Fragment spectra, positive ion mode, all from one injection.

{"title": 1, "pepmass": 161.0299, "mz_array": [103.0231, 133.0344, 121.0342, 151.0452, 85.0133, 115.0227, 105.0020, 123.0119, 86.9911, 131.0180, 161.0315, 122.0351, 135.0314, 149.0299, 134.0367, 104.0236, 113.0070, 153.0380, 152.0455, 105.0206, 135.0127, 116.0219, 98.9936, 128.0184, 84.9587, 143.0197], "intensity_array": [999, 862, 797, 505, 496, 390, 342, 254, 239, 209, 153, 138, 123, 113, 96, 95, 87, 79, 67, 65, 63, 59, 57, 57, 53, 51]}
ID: Reads as magnesium adduct ion (MgC4H9O5+). Confidence 0.82. tR 12 s.

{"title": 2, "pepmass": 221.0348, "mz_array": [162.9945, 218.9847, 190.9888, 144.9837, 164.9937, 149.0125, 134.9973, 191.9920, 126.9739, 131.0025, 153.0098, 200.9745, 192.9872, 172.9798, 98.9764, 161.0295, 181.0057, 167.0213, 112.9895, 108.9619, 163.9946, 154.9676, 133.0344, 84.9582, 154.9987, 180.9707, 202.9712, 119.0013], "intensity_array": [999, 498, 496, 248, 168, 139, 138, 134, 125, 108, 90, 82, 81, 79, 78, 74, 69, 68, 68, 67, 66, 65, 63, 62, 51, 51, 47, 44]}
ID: Reads as calcium adduct ion (CaC7H12NO3Na+). Confidence 0.58. tR 13 s.

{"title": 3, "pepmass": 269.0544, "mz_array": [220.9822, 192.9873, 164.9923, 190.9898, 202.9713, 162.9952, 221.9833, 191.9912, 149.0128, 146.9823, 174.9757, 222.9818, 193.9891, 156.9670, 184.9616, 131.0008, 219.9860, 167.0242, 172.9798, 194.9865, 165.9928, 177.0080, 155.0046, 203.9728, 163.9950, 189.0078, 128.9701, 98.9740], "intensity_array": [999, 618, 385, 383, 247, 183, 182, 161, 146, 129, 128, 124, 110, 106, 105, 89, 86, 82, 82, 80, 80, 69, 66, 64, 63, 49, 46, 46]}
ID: Likely metal adduct ion. A better scan would help confirm this. Confidence 0.66. tR 13 s.

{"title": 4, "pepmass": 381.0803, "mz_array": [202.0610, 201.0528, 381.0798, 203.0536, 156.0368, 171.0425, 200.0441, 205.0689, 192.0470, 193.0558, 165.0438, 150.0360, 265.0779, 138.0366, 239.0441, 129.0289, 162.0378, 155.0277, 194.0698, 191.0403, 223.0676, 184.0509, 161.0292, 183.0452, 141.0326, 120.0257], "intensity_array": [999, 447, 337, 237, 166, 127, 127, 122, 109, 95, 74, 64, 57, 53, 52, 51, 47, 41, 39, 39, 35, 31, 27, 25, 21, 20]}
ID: No confident formula. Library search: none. tR 15 s.

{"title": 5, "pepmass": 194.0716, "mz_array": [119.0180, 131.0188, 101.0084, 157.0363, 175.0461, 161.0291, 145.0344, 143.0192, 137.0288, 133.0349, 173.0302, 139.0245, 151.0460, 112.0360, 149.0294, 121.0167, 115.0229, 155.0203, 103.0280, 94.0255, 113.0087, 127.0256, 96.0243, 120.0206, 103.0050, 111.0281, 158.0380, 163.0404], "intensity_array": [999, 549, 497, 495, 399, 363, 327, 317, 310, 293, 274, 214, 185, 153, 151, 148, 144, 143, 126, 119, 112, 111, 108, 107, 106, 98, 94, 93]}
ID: No confident formula. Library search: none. tR 17 s.

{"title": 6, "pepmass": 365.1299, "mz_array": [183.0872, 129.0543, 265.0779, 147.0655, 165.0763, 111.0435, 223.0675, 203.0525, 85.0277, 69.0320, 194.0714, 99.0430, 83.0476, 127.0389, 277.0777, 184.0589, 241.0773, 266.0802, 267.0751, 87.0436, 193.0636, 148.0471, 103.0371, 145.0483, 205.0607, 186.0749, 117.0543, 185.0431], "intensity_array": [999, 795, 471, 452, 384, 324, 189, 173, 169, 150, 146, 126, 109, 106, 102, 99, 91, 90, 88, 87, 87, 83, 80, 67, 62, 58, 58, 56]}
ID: Fragments with one fitting formula: 117.0543 C5H9O3+, 87.0436 C4H7O2+. No confident formula. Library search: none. tR 18 s.

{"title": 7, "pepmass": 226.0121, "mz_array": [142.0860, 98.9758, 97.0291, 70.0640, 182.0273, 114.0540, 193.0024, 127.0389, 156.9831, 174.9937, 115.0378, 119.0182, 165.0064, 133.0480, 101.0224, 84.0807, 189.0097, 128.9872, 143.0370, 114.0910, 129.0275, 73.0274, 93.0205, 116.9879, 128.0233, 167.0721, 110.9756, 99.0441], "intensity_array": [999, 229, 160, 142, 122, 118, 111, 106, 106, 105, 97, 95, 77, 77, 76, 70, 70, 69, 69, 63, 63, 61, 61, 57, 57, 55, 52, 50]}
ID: Fragments with one fitting formula: 73.0274 C3H5O2+. No confident formula. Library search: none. tR 22 s.

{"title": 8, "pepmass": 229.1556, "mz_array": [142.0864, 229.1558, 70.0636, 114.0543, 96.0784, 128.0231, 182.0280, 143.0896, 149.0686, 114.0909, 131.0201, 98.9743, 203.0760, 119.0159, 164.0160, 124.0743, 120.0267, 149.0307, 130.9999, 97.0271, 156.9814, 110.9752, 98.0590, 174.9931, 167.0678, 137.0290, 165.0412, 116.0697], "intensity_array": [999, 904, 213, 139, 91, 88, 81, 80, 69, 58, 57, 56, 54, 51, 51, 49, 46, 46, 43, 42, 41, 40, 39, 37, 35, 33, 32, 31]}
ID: [M]+ of C11H21N2O3; best candidate, uncertain: Tmap, CC(C(=O)N1CCCC1C(=O)[O-])[N+](C)(C)C. A better scan would help confirm this. Confidence 0.63. tR 23 s.
Assigned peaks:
- 97.0271: C5H5O2+ (C6H16N2O lost)
- 114.0543: C5H8NO2+ (C6H13NO lost)
- 114.0909: C6H12NO+ (C5H9NO2 lost)
- 124.0743: C7H10NO+ (C4H11NO2 lost)
- 142.0864: C7H12NO2+ (C4H9NO lost)
- 229.1558: C11H21N2O3+ (precursor)
Structure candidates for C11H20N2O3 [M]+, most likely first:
- Tmap, CC(C(=O)N1CCCC1C(=O)[O-])[N+](C)(C)C (63%)
- other (37%)

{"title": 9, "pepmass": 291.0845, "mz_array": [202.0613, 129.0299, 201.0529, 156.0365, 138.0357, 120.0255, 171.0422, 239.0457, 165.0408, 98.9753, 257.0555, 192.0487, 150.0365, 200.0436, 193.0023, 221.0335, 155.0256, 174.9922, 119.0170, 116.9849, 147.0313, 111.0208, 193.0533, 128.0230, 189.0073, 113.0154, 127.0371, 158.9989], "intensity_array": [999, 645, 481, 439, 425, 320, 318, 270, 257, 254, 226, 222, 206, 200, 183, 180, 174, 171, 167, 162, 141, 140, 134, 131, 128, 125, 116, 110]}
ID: Mass differences fit C6H10O5 to 129.0299, C6H12O6 to 111.0208. No confident formula. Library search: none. tR 24 s.

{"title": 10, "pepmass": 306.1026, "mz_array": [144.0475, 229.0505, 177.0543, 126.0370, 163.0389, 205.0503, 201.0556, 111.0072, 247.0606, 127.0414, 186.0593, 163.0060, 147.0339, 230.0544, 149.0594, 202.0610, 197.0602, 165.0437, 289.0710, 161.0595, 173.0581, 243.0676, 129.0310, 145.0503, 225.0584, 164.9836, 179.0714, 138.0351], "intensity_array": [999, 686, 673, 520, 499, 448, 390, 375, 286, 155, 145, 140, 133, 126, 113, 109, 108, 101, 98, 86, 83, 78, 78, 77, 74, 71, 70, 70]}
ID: Ion C12H20NO6S+, likely [M+H]+ of C12H19NO6S; structure open. A better scan would help confirm this. Confidence 0.83. tR 25 s.
Assigned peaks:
- 111.0072: C5H3O3+ (C7H17NO3S lost)
- 126.0370: C6H8NS+ (C6H12O6 lost)
- 144.0475: C6H10NOS+ (C6H10O5 lost)
- 149.0594: C9H9O2+ (C3H11NO4S lost)
- 161.0595: C10H9O2+ (C2H11NO4S lost)
- 163.0060: C5H7O4S+ (C7H13NO2 lost)
- 163.0389: C9H7O3+ (C3H13NO3S lost)
- 173.0581: C11H9O2+ (CH11NO4S lost)
- 177.0543: C10H9O3+ (C2H11NO3S lost)
- 186.0593: C8H12NO2S+ (C4H8O4 lost)
- 201.0556: C12H9O3+ (H11NO3S lost)
- 205.0503: C11H9O4+ (CH11NO2S lost)
- 225.0584: C11H13O3S+ (CH7NO3 lost)
- 243.0676: C11H15O4S+ (CH5NO2 lost)
Structure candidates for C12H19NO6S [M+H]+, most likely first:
- Cc1ncsc1CCOC1OC(CO)C(O)C(O)C1O (in silico) (16%)
- other (84%)

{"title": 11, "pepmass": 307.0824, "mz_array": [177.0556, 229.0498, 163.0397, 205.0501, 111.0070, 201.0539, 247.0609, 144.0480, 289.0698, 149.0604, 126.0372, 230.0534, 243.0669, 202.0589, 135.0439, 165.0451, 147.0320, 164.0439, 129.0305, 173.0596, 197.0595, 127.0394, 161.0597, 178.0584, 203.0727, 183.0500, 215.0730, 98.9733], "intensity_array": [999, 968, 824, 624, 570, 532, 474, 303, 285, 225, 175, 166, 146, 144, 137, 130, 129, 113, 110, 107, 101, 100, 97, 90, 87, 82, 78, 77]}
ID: Ion C15H15O7+, likely [M+H]+ of C15H14O7; structure open. Confidence 0.95. tR 27 s.
Assigned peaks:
- 111.0070: C5H3O3+ (C10H12O4 lost)
- 127.0394: C6H7O3+ (C9H8O4 lost)
- 135.0439: C8H7O2+ (C7H8O5 lost)
- 149.0604: C9H9O2+ (C6H6O5 lost)
- 161.0597: C10H9O2+ (C5H6O5 lost)
- 163.0397: C9H7O3+ (C6H8O4 lost)
- 173.0596: C11H9O2+ (C4H6O5 lost)
- 197.0595: C13H9O2+ (C2H6O5 lost)
- 201.0539: C12H9O3+ (C3H6O4 lost)
- 205.0501: C11H9O4+ (C4H6O3 lost)
- 229.0498: C13H9O4+ (C2H6O3 lost)
- 247.0609: C13H11O5+ (C2H4O2 lost)
- 289.0698: C15H13O6+ (H2O lost)

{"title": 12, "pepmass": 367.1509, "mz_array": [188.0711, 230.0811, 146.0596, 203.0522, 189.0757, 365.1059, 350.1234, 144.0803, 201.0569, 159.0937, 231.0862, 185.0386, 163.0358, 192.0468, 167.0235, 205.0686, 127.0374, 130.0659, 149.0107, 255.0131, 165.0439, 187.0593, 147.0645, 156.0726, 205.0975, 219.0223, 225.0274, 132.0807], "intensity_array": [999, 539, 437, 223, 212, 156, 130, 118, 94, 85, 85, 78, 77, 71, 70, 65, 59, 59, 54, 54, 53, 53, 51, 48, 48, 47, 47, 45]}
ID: Tentatively 1-beta-D-Glucopyranosyl-L-tryptophan, NC(Cc1cn(C2OC(CO)C(O)C(O)C2O)c2ccccc12)C(=O)O or a related isomer (C17H22N2O7, [M+H]+). Confidence 0.66. tR 31 s.
Assigned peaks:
- 130.0659: C9H8N+
- 132.0807: C9H10N+
- 144.0803: C10H10N+
- 146.0596: C9H8NO+
- 163.0358: C4H7N2O5+
- 187.0593: C8H11O5+ (C9H12N2O2 lost)
- 188.0711: C11H10NO2+ (C6H13NO5 lost)
- 205.0686: C8H13O6+ (C9H10N2O lost)
- 205.0975: C11H13N2O2+ (C6H10O5 lost)
- 230.0811: C13H12NO3+ (C4H11NO4 lost)
- 350.1234: C17H20NO7+ (NH3 lost)
Structure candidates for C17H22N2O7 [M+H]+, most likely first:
- 1-beta-D-Glucopyranosyl-L-tryptophan, NC(Cc1cn(C2OC(CO)C(O)C(O)C2O)c2ccccc12)C(=O)O (18%)
- Tryptophan 2-C-mannoside, NC(Cc1c(C2OC(CO)C(O)C(O)C2O)[nH]c2ccccc12)C(=O)O (7%)
- other (75%)

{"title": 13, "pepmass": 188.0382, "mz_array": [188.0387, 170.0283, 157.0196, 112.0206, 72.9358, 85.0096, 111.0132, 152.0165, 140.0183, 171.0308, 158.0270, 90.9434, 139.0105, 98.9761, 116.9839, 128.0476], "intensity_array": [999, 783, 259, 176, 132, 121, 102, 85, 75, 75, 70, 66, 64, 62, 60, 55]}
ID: Ion C7H10NO3S+, likely [M+H]+ of C7H9NO3S; structure open. tR 33 s.

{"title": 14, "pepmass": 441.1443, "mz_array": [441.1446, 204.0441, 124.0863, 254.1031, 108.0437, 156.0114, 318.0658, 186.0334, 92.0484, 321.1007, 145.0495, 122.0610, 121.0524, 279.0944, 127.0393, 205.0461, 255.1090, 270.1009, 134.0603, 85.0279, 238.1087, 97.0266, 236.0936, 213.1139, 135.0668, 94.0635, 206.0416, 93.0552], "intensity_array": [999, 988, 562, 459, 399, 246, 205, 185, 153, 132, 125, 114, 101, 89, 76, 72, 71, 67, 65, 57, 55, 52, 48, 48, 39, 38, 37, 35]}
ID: [M+H]+ of C18H24N4O7S, probably Cc1cc(C)nc(NS(=O)(=O)c2ccc(NC3OC(CO)C(O)C(O)C3O)cc2)n1. Class: Benzene and substituted derivatives. Confidence 0.76. tR 61 s.
Assigned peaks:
- 85.0279: C4H5O2+
- 92.0484: C6H6N+
- 108.0437: C6H6NO+
- 121.0524: C7H7NO+•
- 122.0610: C7H8NO+
- 124.0863: C6H10N3+
- 127.0393: C6H7O3+
- 134.0603: C8H8NO+
- 156.0114: C6H6NO2S+
- 213.1139: C12H13N4+
- 236.0936: C9H18NO4S+
- 254.1031: C12H16NO5+ (C6H9N3O2S lost)
- 270.1009: C9H20NO6S+ (C9H5N3O lost)
- 441.1446: C18H25N4O7S+ (precursor)
Structure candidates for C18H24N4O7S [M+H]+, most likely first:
- Cc1cc(C)nc(NS(=O)(=O)c2ccc(NC3OC(CO)C(O)C(O)C3O)cc2)n1 (76%)
- other (24%)

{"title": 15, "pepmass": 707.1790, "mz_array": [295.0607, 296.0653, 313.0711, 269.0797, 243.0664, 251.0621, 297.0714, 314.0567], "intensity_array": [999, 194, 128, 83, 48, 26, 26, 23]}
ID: [M+H]+ of C32H34O18; best candidate, uncertain: O=C(OC1CC(O)(C(=O)O)CC(O)C1O)C1=Cc2cc(O)c(O)cc2C(c2ccc(O)c(O)c2)C1C(=O)OC1CC(O)(C(=O)O)CC(O)C1O. Class: Aryltetralin lignans. Confidence 0.51. tR 66 s.
Assigned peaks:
- 243.0664: C14H11O4+
- 269.0797: C16H13O4+
- 295.0607: C17H11O5+
- 313.0711: C17H13O6+
Structure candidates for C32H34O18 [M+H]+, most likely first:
- O=C(OC1CC(O)(C(=O)O)CC(O)C1O)C1=Cc2cc(O)c(O)cc2C(c2ccc(O)c(O)c2)C1C(=O)OC1CC(O)(C(=O)O)CC(O)C1O (51%)
- O=C(C=Cc1cc(O)c2c(c1)C(c1ccc(O)c(O)c1)C(C(=O)OC1CC(O)(C(=O)O)CC(O)C1O)O2)OC1CC(O)(C(=O)O)CC(O)C1O (4%)
- O=C(C=Cc1ccc(O)c2c1C(C(=O)OC1CC(O)(C(=O)O)CC(O)C1O)C(c1ccc(O)c(O)c1)O2)OC1CC(O)(C(=O)O)CC(O)C1O (4%)
- O=C(C=Cc1cc(O)c2c(c1)C(C(=O)OC1CC(O)(C(=O)O)CC(O)C1O)C(c1ccc(O)c(O)c1)O2)OC1CC(O)(C(=O)O)CC(O)C1O (3%)
- other (38%)

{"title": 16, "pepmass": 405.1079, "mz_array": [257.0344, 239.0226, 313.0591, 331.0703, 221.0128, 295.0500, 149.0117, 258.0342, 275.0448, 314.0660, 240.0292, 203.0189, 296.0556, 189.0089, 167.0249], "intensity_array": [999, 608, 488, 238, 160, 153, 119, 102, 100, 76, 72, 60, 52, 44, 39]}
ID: Tentative formulas, best first: C14H21N4O8S+ 0.16. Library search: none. tR 98 s.

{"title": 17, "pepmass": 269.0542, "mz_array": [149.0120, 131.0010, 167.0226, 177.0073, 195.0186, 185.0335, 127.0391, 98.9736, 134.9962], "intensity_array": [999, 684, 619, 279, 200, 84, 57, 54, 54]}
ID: Likely metal adduct ion. Confidence 0.70. tR 118 s.

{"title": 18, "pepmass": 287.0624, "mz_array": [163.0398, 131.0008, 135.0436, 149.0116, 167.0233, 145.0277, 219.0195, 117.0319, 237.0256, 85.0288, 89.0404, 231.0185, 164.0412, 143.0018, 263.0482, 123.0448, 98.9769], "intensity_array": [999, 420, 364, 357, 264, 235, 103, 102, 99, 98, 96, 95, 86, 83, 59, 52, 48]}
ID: Fragments with one fitting formula: 123.0448 C7H7O2+, 85.0288 C4H5O2+. No confident formula. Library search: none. tR 129 s.

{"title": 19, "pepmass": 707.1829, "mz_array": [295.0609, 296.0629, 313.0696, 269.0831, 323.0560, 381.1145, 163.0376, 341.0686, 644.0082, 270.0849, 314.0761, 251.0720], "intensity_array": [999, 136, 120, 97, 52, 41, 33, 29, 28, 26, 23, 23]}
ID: [M+H]+ of C32H34O18; best candidate, uncertain: O=C(OC1CC(O)(C(=O)O)CC(O)C1O)C1=Cc2cc(O)c(O)cc2C(c2ccc(O)c(O)c2)C1C(=O)OC1CC(O)(C(=O)O)CC(O)C1O. Confidence 0.51. tR 138 s.
Assigned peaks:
- 295.0609: C17H11O5+
- 313.0696: C17H13O6+
- 323.0560: C18H11O6+
- 381.1145: C18H21O9+
Structure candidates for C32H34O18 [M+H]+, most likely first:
- O=C(OC1CC(O)(C(=O)O)CC(O)C1O)C1=Cc2cc(O)c(O)cc2C(c2ccc(O)c(O)c2)C1C(=O)OC1CC(O)(C(=O)O)CC(O)C1O (51%)
- O=C(C=Cc1cc(O)c2c(c1)C(c1ccc(O)c(O)c1)C(C(=O)OC1CC(O)(C(=O)O)CC(O)C1O)O2)OC1CC(O)(C(=O)O)CC(O)C1O (4%)
- O=C(C=Cc1ccc(O)c2c1C(C(=O)OC1CC(O)(C(=O)O)CC(O)C1O)C(c1ccc(O)c(O)c1)O2)OC1CC(O)(C(=O)O)CC(O)C1O (4%)
- O=C(C=Cc1cc(O)c2c(c1)C(C(=O)OC1CC(O)(C(=O)O)CC(O)C1O)C(c1ccc(O)c(O)c1)O2)OC1CC(O)(C(=O)O)CC(O)C1O (3%)
- other (38%)

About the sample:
Organism: Malus domestica
MS platform: maXis
Sample metadata: material: apple cider; strain: Fuji
